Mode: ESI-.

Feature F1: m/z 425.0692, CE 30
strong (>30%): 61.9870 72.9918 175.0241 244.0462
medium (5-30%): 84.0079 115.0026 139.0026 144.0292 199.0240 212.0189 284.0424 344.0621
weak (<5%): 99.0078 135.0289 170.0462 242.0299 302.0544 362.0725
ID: Low-mass fragments fit 115.0026 C4H3O4-, 84.0079 C3H2NO2-, 72.9918 C2HO3-. Tentative formulas, best first: C14H21N2O9S2- (score 0.29, explains 100%). tR 2.5 min.

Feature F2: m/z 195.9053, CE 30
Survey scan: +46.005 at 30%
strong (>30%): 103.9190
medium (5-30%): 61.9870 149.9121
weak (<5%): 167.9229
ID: Reads as inorganic or metal-containing ion. Estimated probability 0.80. tR 2.6 min.

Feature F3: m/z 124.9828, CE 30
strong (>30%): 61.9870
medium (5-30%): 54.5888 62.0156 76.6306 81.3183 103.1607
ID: Reads as inorganic or metal-containing ion. This scan alone may not settle the call. Estimated probability 0.78. tR 2.6 min.

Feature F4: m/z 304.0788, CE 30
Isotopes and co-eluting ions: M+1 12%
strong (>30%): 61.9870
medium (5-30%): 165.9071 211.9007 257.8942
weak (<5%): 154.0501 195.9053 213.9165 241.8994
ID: Tentative formulas, best first: C10H14N3O8- (score 0.47, explains 46%). tR 2.6 min.

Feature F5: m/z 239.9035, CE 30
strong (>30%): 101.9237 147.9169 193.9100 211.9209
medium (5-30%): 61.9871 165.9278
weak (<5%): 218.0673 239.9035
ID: Reads as inorganic or metal-containing ion. Estimated probability 0.80. tR 2.6 min.

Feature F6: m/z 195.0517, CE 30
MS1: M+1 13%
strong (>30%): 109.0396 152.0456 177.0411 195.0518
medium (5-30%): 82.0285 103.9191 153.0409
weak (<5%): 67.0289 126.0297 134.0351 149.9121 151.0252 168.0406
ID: Tentative composition C7H7N4O3-. Estimated probability 0.63. tR 2.6 min.
Annotated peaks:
- 67.0289: C3H3N2-
- 82.0285: C4H4NO-
- 109.0396: C5H5N2O- (loss of C2H2N2O2)
- 151.0252: C5H3N4O2- (loss of C2H4O)
- 152.0456: C6H6N3O2- (loss of HNCO)
- 153.0409: C5H5N4O2- (loss of C2H2O)
- 177.0411: C7H5N4O2- (loss of H2O)
- 195.0518: C7H7N4O3- (precursor)
Possible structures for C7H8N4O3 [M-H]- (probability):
- CC(=O)C=Nc1c(N)[nH]c(=O)[nH]c1=O (in silico) (0.15)
- not listed (0.85)

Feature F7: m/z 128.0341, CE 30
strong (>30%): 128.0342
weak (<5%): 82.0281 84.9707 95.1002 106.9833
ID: Ion formula C5H6NO3-; adduct and structure open. This scan alone may not settle the call. tR 2.6 min.

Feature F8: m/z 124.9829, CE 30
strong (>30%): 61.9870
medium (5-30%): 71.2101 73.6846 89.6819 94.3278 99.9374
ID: Reads as inorganic or metal-containing ion. This scan alone may not settle the call. Estimated probability 0.78. tR 2.6 min.

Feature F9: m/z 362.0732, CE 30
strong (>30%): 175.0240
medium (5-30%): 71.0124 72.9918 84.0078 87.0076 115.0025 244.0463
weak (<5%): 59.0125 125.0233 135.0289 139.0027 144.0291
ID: Tentative composition C13H16NO11-. Estimated probability 0.74. tR 2.7 min.
Annotated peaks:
- 71.0124: C3H3O2-
- 72.9918: C2HO3-
- 84.0078: C3H2NO2-
- 87.0076: C3H3O3-
- 115.0025: C4H3O4-
- 144.0291: C5H6NO4-
- 175.0240: C6H7O6-

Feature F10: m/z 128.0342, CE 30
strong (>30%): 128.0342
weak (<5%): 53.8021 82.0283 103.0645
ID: Ion formula C5H6NO3-; adduct and structure open. This scan alone may not settle the call. tR 2.7 min.

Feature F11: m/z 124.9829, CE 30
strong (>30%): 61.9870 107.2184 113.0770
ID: Reads as inorganic or metal-containing ion. This scan alone may not settle the call. Estimated probability 0.78. tR 2.7 min.

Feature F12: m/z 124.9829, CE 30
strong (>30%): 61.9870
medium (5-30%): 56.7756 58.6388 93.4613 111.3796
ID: Reads as inorganic or metal-containing ion. This scan alone may not settle the call. Estimated probability 0.78. tR 2.7 min.

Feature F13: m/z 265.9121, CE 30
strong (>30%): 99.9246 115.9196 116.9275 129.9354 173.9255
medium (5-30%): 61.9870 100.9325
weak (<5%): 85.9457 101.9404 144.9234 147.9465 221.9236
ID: Reads as inorganic or metal-containing ion. Estimated probability 0.80. tR 2.8 min.

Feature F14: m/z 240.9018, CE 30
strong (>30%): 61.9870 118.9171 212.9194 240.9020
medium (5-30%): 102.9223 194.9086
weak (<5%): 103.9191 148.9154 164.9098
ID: Reads as inorganic or metal-containing ion. Estimated probability 0.80. tR 2.8 min.

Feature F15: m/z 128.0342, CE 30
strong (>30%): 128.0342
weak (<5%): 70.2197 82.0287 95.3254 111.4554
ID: Tentative composition C5H6NO3-. This scan alone may not settle the call. tR 2.8 min.

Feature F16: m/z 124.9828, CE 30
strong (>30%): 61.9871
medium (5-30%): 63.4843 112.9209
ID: Reads as inorganic or metal-containing ion. This scan alone may not settle the call. Estimated probability 0.78. tR 2.8 min.

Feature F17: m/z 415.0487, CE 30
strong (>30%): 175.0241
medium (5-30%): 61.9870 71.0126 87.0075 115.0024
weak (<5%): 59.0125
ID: Low-mass fragments fit 115.0024 C4H3O4-, 87.0075 C3H3O3-, 71.0126 C3H3O2-. Tentative formulas, best first: C11H15N2O15- (score 0.15, explains 100%). tR 2.8 min.

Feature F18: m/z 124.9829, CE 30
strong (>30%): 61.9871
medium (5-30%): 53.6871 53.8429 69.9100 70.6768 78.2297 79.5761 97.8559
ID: Reads as inorganic or metal-containing ion. This scan alone may not settle the call. Estimated probability 0.78. tR 2.9 min.

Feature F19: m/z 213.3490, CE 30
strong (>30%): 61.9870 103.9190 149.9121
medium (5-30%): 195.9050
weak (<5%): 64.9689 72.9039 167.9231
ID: Reads as inorganic or metal-containing ion. Estimated probability 0.80. The spectrum may be mixed. tR 2.9 min.

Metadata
Organism: Arabidopsis thaliana
Instrument: Thermo Q Exactive HF hybrid Orbitrap
Preparation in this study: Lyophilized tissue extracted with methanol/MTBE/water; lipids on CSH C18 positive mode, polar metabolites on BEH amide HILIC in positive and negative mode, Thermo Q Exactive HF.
Material: plant tissue
Method: HILIC amide, negative mode
Project: Arabidopsis Nit1 knockout metabolomics
